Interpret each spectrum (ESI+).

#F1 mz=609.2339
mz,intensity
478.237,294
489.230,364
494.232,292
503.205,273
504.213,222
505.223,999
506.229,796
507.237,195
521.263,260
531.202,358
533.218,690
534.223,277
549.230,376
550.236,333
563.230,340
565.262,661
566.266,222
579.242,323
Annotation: Mass differences fit CH2O2 to 563.230. No formula scored well. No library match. Elutes at 1090 s.

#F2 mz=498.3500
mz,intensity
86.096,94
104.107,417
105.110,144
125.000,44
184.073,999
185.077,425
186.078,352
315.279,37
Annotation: By mass alone: 104.107 C5H14NO+, 86.096 C5H12N+. Often a marker: 104.107 (choline); isomers are possible. No formula scored well. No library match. Elutes at 1095 s.

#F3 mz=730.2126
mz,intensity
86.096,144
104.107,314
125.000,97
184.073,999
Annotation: By mass alone: 104.107 C5H14NO+, 86.096 C5H12N+. Often a marker: 104.107 (choline); isomers are possible. Formula candidates: C36H37NNaO14+ (100% of fragment height). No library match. Elutes at 1101 s.

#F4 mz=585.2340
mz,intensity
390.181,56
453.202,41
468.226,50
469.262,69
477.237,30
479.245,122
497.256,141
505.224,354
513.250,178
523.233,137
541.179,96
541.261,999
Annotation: Best ion formula, uncertain: C32H33N4O7+. This scan alone may not settle the call. Much of the strong signal is not assigned to this ion. Elutes at 1103 s.

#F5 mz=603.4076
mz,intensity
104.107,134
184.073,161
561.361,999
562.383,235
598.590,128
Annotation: Mass differences fit C3H6 to 561.361. By mass alone: 104.107 C5H14NO+. No formula scored well. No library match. Elutes at 1114 s.

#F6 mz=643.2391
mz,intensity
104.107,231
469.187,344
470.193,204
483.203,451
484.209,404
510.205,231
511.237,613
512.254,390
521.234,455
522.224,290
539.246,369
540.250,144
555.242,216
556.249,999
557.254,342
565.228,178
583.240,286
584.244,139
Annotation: Best ion formula, uncertain: C34H35N4O9+. This scan alone may not settle the call. Elutes at 1121 s.

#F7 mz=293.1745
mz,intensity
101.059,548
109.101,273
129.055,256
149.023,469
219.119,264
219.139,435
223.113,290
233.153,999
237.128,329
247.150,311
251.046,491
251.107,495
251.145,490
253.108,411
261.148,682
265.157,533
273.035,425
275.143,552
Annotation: Composition C17H25O4+; not identified further. Elutes at 1125 s.

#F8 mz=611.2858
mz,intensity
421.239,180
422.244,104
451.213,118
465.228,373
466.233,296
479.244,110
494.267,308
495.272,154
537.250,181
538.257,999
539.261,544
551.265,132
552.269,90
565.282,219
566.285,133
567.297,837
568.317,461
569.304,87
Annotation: Ion C35H39N4O6+, likely [M+H]+ of C35H38N4O6; structure open. Class: Tetrapyrroles and derivatives. Elutes at 1128 s.
Peaks: 567.297 = C34H39N4O4+ loss of CO2; 565.282 = C34H37N4O4+ loss of CH2O2; 551.265 = C33H35N4O4+ loss of C2H4O2; 537.250 = C32H33N4O4+ loss of C3H6O2; 479.244 = C30H31N4O2+ loss of C5H8O4; 466.233 = C26H32N3O5+ loss of C9H7NO; 465.228 = C29H29N4O2+ loss of C6H10O4; 422.244 = C25H32N3O3+ loss of C10H7NO3; 421.239 = C28H29N4+ loss of C7H10O6

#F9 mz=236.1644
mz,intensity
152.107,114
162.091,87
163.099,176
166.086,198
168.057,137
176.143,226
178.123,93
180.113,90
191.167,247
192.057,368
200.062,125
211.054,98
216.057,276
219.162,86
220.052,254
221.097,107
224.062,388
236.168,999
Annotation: Composition C14H22NO2+; not identified further. This scan alone may not settle the call. Elutes at 1135 s.

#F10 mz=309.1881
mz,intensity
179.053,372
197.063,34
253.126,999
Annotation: Best ion formula, uncertain: C18H29O2S+. Elutes at 1149 s.
Peaks: 253.126 = C14H21O2S+ loss of C4H8; 179.053 = C10H11OS+ loss of C8H18O

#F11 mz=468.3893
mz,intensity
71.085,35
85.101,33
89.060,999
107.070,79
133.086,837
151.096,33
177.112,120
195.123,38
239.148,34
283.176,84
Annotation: Ion C24H54NO7+, likely [M+NH4]+ of C24H50O7; structure open. Class: Organooxygen compounds. Elutes at 1152 s.
Candidates for C24H50O7 [M+NH4]+, with the chance of each: Hexaethylene glycol monododecyl ether, CCCCCCCCCCCCOCCOCCOCCOCCOCCOCCO: 38%; CCCCCCCCCCC(C)OCCOCCOCCOCCOCCOCCO (in silico): 5%; other: 57%
Peaks: 283.176 = C12H27O7+ loss of C12H27N; 107.070 = C4H11O3+

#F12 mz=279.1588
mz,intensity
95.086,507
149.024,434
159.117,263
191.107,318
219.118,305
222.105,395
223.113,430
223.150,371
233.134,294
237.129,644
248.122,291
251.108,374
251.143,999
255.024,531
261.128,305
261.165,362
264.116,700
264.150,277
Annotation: Ion C16H23O4+, likely [M+H]+ of C16H22O4; structure open. Elutes at 1155 s.

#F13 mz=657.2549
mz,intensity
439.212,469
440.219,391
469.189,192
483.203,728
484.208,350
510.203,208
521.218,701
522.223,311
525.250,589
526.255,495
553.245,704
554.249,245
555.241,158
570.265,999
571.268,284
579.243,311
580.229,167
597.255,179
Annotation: Ion C35H37N4O9+, likely [M+H]+ of C35H36N4O9; structure open. Class: Tetrapyrroles and derivatives. This scan alone may not settle the call. Elutes at 1177 s.
Peaks: 580.229 = C30H34N3O9+ loss of C5H3N; 553.245 = C32H33N4O5+ loss of C3H4O4; 526.255 = C31H34N4O4+•; 525.250 = C31H33N4O4+ loss of C4H4O5; 510.203 = C30H28N3O5+ loss of C5H9NO4; 469.189 = C29H27NO5+•

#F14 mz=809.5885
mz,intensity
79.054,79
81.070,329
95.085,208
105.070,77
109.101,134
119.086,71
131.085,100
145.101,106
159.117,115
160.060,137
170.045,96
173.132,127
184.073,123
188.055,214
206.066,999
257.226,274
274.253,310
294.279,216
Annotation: By mass alone: 173.132 C13H17+, 170.045 C7H8NO4+, 159.117 C12H15+, 145.101 C11H13+, 131.085 C10H11+, 119.086 C9H11+, 109.101 C8H13+, 105.070 C8H9+, 95.085 C7H11+, 81.070 C6H9+, 79.054 C6H7+. No formula scored well. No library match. Elutes at 1182 s.

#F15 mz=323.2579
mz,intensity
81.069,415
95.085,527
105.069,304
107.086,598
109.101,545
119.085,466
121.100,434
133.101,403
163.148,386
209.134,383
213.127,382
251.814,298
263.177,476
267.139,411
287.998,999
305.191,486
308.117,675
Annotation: Best ion formula, uncertain: C20H35O3+. Elutes at 1189 s.

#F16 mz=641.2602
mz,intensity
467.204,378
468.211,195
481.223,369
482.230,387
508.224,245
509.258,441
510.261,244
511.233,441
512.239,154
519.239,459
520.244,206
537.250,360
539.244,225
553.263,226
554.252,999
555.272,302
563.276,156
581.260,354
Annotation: Best ion formula, uncertain: C35H37N4O8+. Elutes at 1190 s.
Peaks: 555.272 = C33H37N3O5+•; 537.250 = C32H33N4O4+ loss of C3H4O4; 510.261 = C31H34N4O3+•; 468.211 = C25H30N3O6+ loss of C10H7NO2; 467.204 = C25H29N3O6+•

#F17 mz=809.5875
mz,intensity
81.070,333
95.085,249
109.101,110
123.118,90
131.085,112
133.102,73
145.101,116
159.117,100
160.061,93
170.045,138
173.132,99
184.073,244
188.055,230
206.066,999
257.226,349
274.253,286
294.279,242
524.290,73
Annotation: By mass alone: 173.132 C13H17+, 170.045 C7H8NO4+, 159.117 C12H15+, 145.101 C11H13+, 133.102 C10H13+, 131.085 C10H11+, 109.101 C8H13+, 95.085 C7H11+, 81.070 C6H9+. No formula scored well. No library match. Elutes at 1197 s.

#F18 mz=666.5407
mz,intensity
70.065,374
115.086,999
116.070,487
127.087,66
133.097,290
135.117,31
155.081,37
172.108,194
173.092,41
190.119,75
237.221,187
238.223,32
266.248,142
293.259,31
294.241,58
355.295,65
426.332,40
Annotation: Best ion formula, uncertain: C38H72N3O6+. Elutes at 1205 s.
Peaks: 355.295 = C20H39N2O3+; 266.248 = C17H32NO+; 237.221 = C16H29O+; 190.119 = C7H16N3O3+; 173.092 = C7H13N2O3+; 172.108 = C7H14N3O2+; 133.097 = C5H13N2O2+; 127.087 = C6H11N2O+; 116.070 = C5H10NO2+; 115.086 = C5H11N2O+; 70.065 = C4H8N+

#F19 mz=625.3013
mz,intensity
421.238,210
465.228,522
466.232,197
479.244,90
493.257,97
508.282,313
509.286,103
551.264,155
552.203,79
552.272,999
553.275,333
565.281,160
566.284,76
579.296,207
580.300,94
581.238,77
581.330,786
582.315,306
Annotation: Ion C36H41N4O6+, likely [M+H]+ of C36H40N4O6; structure open. Class: Tetrapyrroles and derivatives. Elutes at 1208 s.
Candidates for C36H40N4O6 [M+H]+, with the chance of each: C=CC1=C(C)C2=NC1=CC1=NC(=CC3=C(C)C(=C(O)O)C(=N3)C(CC(=O)OCC)=C3NC(=C2)C(C)C3CCC(=O)O)C(CC)=C1C: 8%; CCC1=C(C)C2=CC3=C(C=CO)C(C)(O)C(=CC4=NC(=CC5=NC(=CC1=N2)C(C)=C5CCC(=O)OC)C(CCC(=O)OC)=C4C)N3: 6%; other: 86%
Peaks: 581.238 = C33H33N4O6+ loss of C3H8; 579.296 = C35H39N4O4+ loss of CH2O2; 565.281 = C34H37N4O4+ loss of C2H4O2; 551.264 = C33H35N4O4+ loss of C3H6O2; 493.257 = C30H37O6+ loss of C6H4N4; 479.244 = C30H31N4O2+ loss of C6H10O4

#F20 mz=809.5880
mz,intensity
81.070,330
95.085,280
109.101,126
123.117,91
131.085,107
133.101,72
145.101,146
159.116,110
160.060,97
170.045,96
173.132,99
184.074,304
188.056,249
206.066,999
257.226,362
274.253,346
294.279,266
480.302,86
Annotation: By mass alone: 173.132 C13H17+, 170.045 C7H8NO4+, 159.116 C12H15+, 145.101 C11H13+, 133.101 C10H13+, 131.085 C10H11+, 123.117 C9H15+, 109.101 C8H13+, 95.085 C7H11+, 81.070 C6H9+. No formula scored well. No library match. Elutes at 1209 s.

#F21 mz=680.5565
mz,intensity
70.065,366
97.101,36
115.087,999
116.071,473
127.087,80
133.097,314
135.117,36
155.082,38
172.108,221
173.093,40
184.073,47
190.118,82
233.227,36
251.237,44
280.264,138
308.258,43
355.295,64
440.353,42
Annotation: Best ion formula, uncertain: C39H74N3O6+. Elutes at 1216 s.
Peaks: 355.295 = C20H39N2O3+; 308.258 = C19H34NO2+; 280.264 = C18H34NO+; 251.237 = C17H31O+; 190.118 = C7H16N3O3+; 173.093 = C7H13N2O3+; 172.108 = C7H14N3O2+; 133.097 = C5H13N2O2+; 127.087 = C6H11N2O+; 116.071 = C5H10NO2+; 115.087 = C5H11N2O+; 70.065 = C4H8N+

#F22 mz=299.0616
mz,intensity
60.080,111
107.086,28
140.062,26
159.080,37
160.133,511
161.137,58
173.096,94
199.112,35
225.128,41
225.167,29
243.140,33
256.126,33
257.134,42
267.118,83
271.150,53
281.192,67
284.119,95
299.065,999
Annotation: By mass alone: 60.080 C3H10N+. No formula scored well. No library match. Elutes at 1219 s.

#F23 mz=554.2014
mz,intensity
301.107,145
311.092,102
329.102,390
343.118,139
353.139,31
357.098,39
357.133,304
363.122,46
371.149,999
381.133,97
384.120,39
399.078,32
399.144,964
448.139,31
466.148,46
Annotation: Formula candidates: C29H32NO10+ (92% of fragment height). If C29H32NO10+: peaks explained: 466.148 C25H24NO8+, 399.144 C22H23O7+, 381.133 C22H21O6+, 371.149 C21H23O6+, 363.122 C22H19O5+, 357.133 C20H21O6+, 343.118 C19H19O6+, 329.102 C18H17O6+, 311.092 C18H15O5+, 301.107 C17H17O5+. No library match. Elutes at 1220 s.

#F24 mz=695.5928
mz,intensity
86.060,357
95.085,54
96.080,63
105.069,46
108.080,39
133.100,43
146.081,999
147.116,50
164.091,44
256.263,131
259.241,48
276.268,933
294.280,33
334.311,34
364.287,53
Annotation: Formula candidates: C41H79N2O6+ (95% of fragment height). If C41H79N2O6+: fragment formulas: 276.268 C19H34N+, 259.241 C19H31+, 256.263 C16H34NO+, 164.091 C6H14NO4+, 147.116 C11H15+, 146.081 C6H12NO3+, 133.100 C10H13+, 105.069 C8H9+, 96.080 C6H10N+, 95.085 C7H11+, 86.060 C4H8NO+. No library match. Elutes at 1230 s.

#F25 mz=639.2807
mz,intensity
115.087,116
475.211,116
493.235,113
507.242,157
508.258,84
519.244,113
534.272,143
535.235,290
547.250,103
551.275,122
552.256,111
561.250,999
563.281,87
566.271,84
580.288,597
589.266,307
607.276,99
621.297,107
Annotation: Best ion formula, uncertain: C36H39N4O7+. Elutes at 1239 s.

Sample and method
Source given for the study: environmental samples
Instrument: Q Exactive
Preparation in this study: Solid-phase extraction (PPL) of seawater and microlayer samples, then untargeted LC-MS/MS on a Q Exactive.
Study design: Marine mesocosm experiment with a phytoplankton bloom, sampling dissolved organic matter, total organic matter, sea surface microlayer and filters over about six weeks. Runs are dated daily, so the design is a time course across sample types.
Sample metadata: extract: solid-phase extraction (PPL); material: total organic matter; setting: seaspray mesocosm
Dataset: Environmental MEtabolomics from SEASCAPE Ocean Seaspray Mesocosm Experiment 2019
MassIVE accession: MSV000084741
